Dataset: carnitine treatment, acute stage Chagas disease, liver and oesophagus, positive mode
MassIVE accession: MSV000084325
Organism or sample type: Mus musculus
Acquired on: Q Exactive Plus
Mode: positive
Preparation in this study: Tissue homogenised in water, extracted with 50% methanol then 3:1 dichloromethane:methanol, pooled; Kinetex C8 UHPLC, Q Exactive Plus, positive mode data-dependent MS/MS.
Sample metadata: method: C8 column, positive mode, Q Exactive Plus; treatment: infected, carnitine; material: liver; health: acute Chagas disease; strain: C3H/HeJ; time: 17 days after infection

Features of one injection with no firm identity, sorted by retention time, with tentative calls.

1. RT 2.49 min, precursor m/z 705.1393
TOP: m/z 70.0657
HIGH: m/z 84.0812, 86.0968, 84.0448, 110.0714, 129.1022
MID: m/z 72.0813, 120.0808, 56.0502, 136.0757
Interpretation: Fragments with one fitting formula: 120.0808 C8H10N+, 86.0968 C5H12N+, 84.0812 C5H10N+, 84.0448 C4H6NO+, 72.0813 C4H10N+, 70.0657 C4H8N+, 56.0502 C3H6N+.

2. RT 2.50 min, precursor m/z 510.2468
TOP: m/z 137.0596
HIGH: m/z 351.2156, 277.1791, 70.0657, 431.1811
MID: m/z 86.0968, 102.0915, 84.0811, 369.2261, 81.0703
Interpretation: Formula candidates: C22H41NO10P+, score 0.73. If right, neutral C22H40NO10P, [M+H]+. Assuming C22H41NO10P+: peaks explained: 431.1811 C20H32O8P+, 369.2261 C20H33O6+, 351.2156 C20H31O5+, 277.1791 C17H25O3+, 137.0596 C8H9O2+, 102.0915 C5H12NO+, 86.0968 C5H12N+, 84.0811 C5H10N+, 81.0703 C6H9+, 70.0657 C4H8N+.

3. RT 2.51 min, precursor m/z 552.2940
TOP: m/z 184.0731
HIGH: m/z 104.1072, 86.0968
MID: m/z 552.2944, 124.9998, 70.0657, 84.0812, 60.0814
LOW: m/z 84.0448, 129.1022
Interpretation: Fragments with one fitting formula: 104.1072 C5H14NO+, 86.0968 C5H12N+, 84.0812 C5H10N+, 84.0448 C4H6NO+, 70.0657 C4H8N+, 60.0814 C3H10N+.

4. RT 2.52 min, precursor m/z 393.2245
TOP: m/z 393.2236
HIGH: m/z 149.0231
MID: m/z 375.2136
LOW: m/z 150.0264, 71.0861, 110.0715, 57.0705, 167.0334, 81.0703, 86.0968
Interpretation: Tentative composition C20H34NaO6+. Confidence 0.50.
Fragment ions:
57.0705: C4H9+
71.0861: C5H11+
81.0703: C6H9+
149.0231: C8H5O3+
167.0334: C8H7O4+
375.2136: C20H32NaO5+ (H2O lost)
393.2236: precursor

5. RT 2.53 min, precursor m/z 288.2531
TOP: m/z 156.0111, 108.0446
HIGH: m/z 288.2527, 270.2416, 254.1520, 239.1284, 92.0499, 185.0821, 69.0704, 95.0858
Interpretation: Tentative composition C16H34NO3+. This ion alone may not settle the call. Confidence 0.72.
Fragment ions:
69.0704: C5H9+
95.0858: C7H11+
270.2416: C16H32NO2+ (H2O lost)
288.2527: precursor

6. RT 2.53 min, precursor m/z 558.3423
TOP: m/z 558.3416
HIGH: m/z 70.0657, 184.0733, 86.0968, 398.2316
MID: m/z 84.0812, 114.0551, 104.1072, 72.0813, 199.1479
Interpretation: Fragments with one fitting formula: 114.0551 C5H8NO2+, 104.1072 C5H14NO+, 86.0968 C5H12N+, 84.0812 C5H10N+, 72.0813 C4H10N+, 70.0657 C4H8N+.

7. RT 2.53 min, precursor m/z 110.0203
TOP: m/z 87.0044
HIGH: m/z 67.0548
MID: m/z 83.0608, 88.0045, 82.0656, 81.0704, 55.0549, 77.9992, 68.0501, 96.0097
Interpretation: Likely magnesium adduct ion: MgC2H4N3O+. A better scan would help confirm this. Confidence 0.89.

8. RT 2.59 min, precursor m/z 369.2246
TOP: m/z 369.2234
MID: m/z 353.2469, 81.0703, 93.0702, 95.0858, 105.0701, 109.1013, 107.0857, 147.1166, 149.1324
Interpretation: Fragments with one fitting formula: 149.1324 C11H17+, 147.1166 C11H15+, 109.1013 C8H13+, 107.0857 C8H11+, 105.0701 C8H9+, 95.0858 C7H11+, 93.0702 C7H9+, 81.0703 C6H9+.

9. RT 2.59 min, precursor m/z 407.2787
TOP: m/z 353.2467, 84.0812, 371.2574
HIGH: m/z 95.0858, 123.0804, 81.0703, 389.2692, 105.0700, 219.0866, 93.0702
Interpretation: Losses from the precursor: H2O to 389.2692, 2 H2O to 371.2574, 3 H2O to 353.2467. Fragments with one fitting formula: 105.0700 C8H9+, 95.0858 C7H11+, 93.0702 C7H9+, 84.0812 C5H10N+, 81.0703 C6H9+.

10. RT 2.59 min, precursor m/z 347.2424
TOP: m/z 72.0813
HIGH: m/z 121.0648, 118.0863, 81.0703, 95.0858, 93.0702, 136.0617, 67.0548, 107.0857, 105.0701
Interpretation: Fragments with one fitting formula: 118.0863 C5H12NO2+, 107.0857 C8H11+, 105.0701 C8H9+, 95.0858 C7H11+, 93.0702 C7H9+, 81.0703 C6H9+, 72.0813 C4H10N+, 67.0548 C5H7+.

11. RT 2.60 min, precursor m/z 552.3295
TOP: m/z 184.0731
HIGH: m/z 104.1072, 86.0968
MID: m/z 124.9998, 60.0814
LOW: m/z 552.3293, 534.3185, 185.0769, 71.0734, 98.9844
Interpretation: A weak lead: LPC 18:2;O2, C26H50NO9P, [M+H]+. Confidence 0.90.
Fragment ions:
60.0814: C3H10N+
86.0968: C5H12N+
104.1072: C5H14NO+
124.9998: C2H6O4P+
184.0731: C5H15NO4P+
534.3185: C26H49NO8P+ (H2O lost)
552.3293: precursor

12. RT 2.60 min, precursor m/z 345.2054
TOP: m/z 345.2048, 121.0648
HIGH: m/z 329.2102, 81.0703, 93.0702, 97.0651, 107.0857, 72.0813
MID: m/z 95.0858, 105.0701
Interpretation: Fragments with one fitting formula: 107.0857 C8H11+, 105.0701 C8H9+, 97.0651 C6H9O+, 95.0858 C7H11+, 93.0702 C7H9+, 81.0703 C6H9+, 72.0813 C4H10N+.

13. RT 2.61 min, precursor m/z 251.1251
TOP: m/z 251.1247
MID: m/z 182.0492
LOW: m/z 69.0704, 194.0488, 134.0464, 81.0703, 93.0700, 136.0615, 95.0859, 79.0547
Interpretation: The ion is C12H20NaO4+. This ion alone may not settle the call.

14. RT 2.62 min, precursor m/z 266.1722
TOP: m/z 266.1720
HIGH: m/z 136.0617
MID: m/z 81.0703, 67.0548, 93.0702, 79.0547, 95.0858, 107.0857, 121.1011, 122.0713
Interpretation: The ion is C13H25NNaO3+. This ion alone may not settle the call. Confidence 0.96.
Fragment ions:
67.0548: C5H7+
79.0547: C6H7+
81.0703: C6H9+
93.0702: C7H9+
95.0858: C7H11+
107.0857: C8H11+
121.1011: C9H13+
266.1720: precursor

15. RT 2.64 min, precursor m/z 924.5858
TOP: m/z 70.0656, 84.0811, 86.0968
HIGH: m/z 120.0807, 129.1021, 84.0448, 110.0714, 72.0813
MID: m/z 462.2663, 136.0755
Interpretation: Fragments with one fitting formula: 120.0807 C8H10N+, 86.0968 C5H12N+, 84.0811 C5H10N+, 84.0448 C4H6NO+, 72.0813 C4H10N+, 70.0656 C4H8N+.

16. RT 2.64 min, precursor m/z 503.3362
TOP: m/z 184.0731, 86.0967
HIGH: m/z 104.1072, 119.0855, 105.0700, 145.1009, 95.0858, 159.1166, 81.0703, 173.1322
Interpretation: Fragments with one fitting formula: 173.1322 C13H17+, 159.1166 C12H15+, 145.1009 C11H13+, 119.0855 C9H11+, 105.0700 C8H9+, 104.1072 C5H14NO+, 95.0858 C7H11+, 86.0967 C5H12N+, 81.0703 C6H9+.

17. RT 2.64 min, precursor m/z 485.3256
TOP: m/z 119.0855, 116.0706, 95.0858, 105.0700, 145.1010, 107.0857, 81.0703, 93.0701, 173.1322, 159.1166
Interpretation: Fragments with one fitting formula: 173.1322 C13H17+, 159.1166 C12H15+, 145.1010 C11H13+, 119.0855 C9H11+, 116.0706 C5H10NO2+, 107.0857 C8H11+, 105.0700 C8H9+, 95.0858 C7H11+, 93.0701 C7H9+, 81.0703 C6H9+.

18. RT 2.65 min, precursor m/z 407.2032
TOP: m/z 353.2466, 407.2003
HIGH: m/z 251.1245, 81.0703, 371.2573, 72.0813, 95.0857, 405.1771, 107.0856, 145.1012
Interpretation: Fragments with one fitting formula: 145.1012 C11H13+, 107.0856 C8H11+, 95.0857 C7H11+, 81.0703 C6H9+, 72.0813 C4H10N+.

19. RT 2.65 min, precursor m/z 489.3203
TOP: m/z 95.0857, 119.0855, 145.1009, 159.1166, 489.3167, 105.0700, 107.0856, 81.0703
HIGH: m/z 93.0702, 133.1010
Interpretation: Fragments with one fitting formula: 159.1166 C12H15+, 145.1009 C11H13+, 133.1010 C10H13+, 119.0855 C9H11+, 107.0856 C8H11+, 105.0700 C8H9+, 95.0857 C7H11+, 93.0702 C7H9+, 81.0703 C6H9+.

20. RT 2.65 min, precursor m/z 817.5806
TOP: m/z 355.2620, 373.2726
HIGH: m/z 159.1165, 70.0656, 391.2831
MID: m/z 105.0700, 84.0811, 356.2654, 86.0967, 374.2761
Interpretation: Fragments with one fitting formula: 159.1165 C12H15+, 105.0700 C8H9+, 86.0967 C5H12N+, 84.0811 C5H10N+, 70.0656 C4H8N+.

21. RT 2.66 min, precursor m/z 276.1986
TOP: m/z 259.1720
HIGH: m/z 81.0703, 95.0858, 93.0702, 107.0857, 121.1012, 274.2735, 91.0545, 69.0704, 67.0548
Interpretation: Losses from the precursor: NH3 to 259.1720. Formula candidates: C14H30NO2S+, score 0.81. If right, neutral C14H29NO2S, [M+H]+. Assuming C14H30NO2S+: assigned ions: 259.1720 C14H27O2S+, 121.1012 C9H13+, 107.0857 C8H11+, 95.0858 C7H11+, 93.0702 C7H9+, 91.0545 C7H7+, 81.0703 C6H9+, 69.0704 C5H9+, 67.0548 C5H7+.

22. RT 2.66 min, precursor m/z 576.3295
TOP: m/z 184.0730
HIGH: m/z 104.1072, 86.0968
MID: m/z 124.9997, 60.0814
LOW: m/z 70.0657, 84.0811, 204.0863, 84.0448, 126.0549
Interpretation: C28H51NO9P+; most likely C28H50NO9P as [M+H]+. No structure assigned. Confidence 0.94.
Fragment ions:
60.0814: C3H10N+
70.0657: C4H8N+
84.0448: C4H6NO+
84.0811: C5H10N+
86.0968: C5H12N+
104.1072: C5H14NO+
124.9997: C2H6O4P+
126.0549: C6H8NO2+
184.0730: C5H15NO4P+
204.0863: C8H14NO5+

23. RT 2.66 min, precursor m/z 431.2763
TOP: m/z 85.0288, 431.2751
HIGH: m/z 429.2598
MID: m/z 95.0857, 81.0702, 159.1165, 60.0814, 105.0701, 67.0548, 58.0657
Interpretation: C24H40NaO5+; most likely C24H40O5 as [M+Na]+. No structure assigned. A better scan would help confirm this. Confidence 0.90.
Fragment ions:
67.0548: C5H7+
81.0702: C6H9+
85.0288: C4H5O2+
95.0857: C7H11+
105.0701: C8H9+
159.1165: C12H15+
431.2751: precursor

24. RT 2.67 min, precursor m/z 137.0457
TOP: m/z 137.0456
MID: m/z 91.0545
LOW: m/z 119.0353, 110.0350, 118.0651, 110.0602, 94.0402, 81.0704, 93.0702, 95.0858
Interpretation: C5H5N4O+; most likely C5H4N4O as [M+H]+. No structure assigned.

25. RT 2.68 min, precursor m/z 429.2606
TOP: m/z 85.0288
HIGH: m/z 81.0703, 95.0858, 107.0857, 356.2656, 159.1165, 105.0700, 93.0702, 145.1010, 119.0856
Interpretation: Fragments with one fitting formula: 159.1165 C12H15+, 145.1010 C11H13+, 119.0856 C9H11+, 107.0857 C8H11+, 105.0700 C8H9+, 95.0858 C7H11+, 93.0702 C7H9+, 85.0288 C4H5O2+, 81.0703 C6H9+.

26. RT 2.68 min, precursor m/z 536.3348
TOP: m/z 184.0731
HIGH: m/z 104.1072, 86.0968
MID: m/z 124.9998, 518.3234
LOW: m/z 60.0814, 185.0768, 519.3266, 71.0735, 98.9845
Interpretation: C26H51NO8P+; most likely C26H50NO8P as [M+H]+. No structure assigned. Confidence 0.98.
Fragment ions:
60.0814: C3H10N+
86.0968: C5H12N+
104.1072: C5H14NO+
124.9998: C2H6O4P+
184.0731: C5H15NO4P+
518.3234: C26H49NO7P+ (H2O lost)

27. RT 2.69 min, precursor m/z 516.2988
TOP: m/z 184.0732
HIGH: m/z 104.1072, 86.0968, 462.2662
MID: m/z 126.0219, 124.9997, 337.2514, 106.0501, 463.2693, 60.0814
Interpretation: Fragments with one fitting formula: 106.0501 C3H8NO3+, 104.1072 C5H14NO+, 86.0968 C5H12N+, 60.0814 C3H10N+.

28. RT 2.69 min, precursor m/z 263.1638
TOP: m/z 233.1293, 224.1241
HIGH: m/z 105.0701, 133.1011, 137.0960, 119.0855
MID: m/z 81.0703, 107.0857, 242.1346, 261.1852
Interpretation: The ion is C16H23O3+. Confidence 0.99.
Fragment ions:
81.0703: C6H9+
105.0701: C8H9+
107.0857: C8H11+
119.0855: C9H11+
133.1011: C10H13+
137.0960: C9H13O+

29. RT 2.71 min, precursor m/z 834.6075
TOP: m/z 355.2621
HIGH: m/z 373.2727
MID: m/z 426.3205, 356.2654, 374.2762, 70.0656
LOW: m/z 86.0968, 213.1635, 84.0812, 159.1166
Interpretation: [2M+NH4]+ of C24H40O5; best candidate, uncertain: Muricholic acid, CC(CCC(=O)O)C1CCC2C3C(O)C(O)C4CC(O)CCC4(C)C3CCC12C. Likely class: Steroids and steroid derivatives. This ion alone may not settle the call. Confidence 0.68.
Fragment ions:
70.0656: C4H8N+
84.0812: C5H10N+
86.0968: C5H12N+
159.1166: C12H15+
213.1635: C16H21+
355.2621: C24H35O2+
373.2727: C24H37O3+
426.3205: C24H44NO5+

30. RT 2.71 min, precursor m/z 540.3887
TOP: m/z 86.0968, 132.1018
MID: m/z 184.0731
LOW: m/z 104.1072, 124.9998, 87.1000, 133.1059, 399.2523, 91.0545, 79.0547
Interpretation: Formula candidates: C30H54NO7+, score 0.65. If right, neutral C30H53NO7, [M+H]+. Assuming C30H54NO7+: peaks explained: 132.1018 C6H14NO2+, 104.1072 C5H14NO+, 86.0968 C5H12N+.

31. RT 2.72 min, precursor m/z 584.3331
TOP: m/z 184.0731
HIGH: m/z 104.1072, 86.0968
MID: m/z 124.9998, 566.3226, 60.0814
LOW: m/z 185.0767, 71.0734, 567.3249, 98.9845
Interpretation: A weak lead: LPC 22:6;O, C30H50NO8P, [M+H]+. Confidence 0.59.
Fragment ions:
60.0814: C3H10N+
86.0968: C5H12N+
104.1072: C5H14NO+
124.9998: C2H6O4P+
184.0731: C5H15NO4P+
566.3226: C30H49NO7P+ (H2O lost)

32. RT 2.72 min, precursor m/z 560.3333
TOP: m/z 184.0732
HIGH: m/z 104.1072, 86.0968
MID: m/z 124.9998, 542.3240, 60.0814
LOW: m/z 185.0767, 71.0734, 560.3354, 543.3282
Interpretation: C28H51NO8P+; most likely C28H50NO8P as [M+H]+. No structure assigned. Confidence 0.99.
Fragment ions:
60.0814: C3H10N+
86.0968: C5H12N+
104.1072: C5H14NO+
124.9998: C2H6O4P+
184.0732: C5H15NO4P+
542.3240: C28H49NO7P+ (H2O lost)
560.3354: precursor

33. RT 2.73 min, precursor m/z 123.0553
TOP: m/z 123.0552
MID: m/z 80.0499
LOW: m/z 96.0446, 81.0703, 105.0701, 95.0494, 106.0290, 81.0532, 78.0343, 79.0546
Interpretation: Tentatively Nicotinamide, NC(=O)c1cccnc1 or a related isomer (C6H6N2O, [M+H]+). Confidence 0.65.
Structure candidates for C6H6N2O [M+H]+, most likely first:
Nicotinamide, NC(=O)c1cccnc1 0.43
not listed 0.57
Fragment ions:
78.0343: C5H4N+ (CH3NO lost)
80.0499: C5H6N+ (HNCO lost)
96.0446: C5H6NO+ (HCN lost)
106.0290: C6H4NO+ (NH3 lost)
123.0552: precursor

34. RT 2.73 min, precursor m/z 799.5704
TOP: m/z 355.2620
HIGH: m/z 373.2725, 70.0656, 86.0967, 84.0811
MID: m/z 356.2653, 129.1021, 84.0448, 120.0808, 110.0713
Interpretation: Fragments with one fitting formula: 120.0808 C8H10N+, 110.0713 C5H8N3+, 86.0967 C5H12N+, 84.0811 C5H10N+, 84.0448 C4H6NO+, 70.0656 C4H8N+.
